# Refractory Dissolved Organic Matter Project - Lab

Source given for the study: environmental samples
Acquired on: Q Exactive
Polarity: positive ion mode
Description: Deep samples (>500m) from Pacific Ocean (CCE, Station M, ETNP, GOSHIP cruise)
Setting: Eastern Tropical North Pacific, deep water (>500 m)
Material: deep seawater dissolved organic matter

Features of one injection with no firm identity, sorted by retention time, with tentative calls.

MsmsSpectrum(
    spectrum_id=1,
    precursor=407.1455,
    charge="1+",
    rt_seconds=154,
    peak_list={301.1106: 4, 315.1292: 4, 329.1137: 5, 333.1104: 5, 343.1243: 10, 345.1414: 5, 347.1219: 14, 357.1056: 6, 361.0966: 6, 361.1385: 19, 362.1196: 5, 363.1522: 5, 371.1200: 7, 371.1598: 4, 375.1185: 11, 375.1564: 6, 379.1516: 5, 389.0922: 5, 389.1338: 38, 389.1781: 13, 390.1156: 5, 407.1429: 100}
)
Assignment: Losses from the precursor: H2O to 389.1338, CH4O to 375.1185, CH2O2 to 361.1385. Tentative formulas, best first: C19H23N2O8+ 0.53. If right, neutral C19H22N2O8, [M+H]+. Assuming C19H23N2O8+: main product ions: 390.1156 C19H20NO8+, 389.1338 C19H21N2O7+, 375.1185 C18H19N2O7+, 363.1522 C18H23N2O6+, 361.1385 C18H21N2O6+, 357.1056 C18H17N2O6+, 347.1219 C17H19N2O6+.

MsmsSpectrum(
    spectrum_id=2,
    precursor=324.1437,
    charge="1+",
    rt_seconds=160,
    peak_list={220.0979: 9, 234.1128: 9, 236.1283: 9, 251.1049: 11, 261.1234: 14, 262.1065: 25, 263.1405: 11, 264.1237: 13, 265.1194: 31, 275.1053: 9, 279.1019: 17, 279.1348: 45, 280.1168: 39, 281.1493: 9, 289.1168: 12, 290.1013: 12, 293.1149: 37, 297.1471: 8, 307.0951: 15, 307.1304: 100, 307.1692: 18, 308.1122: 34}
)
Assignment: Ion formula probably C16H22NO6+. This spectrum alone may not be enough to confirm it.

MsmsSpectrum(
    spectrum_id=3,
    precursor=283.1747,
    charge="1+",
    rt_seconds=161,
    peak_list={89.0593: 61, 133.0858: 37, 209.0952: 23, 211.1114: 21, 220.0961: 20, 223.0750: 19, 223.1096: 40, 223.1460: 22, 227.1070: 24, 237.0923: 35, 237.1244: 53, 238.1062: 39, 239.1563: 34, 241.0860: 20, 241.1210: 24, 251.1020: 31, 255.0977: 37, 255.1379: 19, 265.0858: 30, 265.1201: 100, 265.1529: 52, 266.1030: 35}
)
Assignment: Low-mass fragments fit 133.0858 C6H13O3+, 89.0593 C4H9O2+. Commonly read as 133.0858 (polyethylene glycol unit), 89.0593 (polyethylene glycol unit), though other structures fit.
